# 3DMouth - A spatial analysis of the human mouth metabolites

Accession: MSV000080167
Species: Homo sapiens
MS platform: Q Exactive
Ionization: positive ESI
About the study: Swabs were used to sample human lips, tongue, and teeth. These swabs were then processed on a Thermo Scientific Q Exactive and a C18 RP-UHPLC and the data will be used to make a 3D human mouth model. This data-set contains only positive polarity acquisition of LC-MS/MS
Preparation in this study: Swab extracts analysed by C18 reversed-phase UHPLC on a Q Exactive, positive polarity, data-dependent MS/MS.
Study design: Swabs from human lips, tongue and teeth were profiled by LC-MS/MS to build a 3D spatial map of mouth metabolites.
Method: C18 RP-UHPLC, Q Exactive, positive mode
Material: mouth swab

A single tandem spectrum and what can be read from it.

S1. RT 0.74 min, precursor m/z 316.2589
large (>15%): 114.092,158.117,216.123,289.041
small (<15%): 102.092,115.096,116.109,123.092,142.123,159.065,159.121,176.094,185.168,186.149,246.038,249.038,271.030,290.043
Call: Tentative formulas, best first: C16H34N3O3+ (score 0.13, explains 55%). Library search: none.
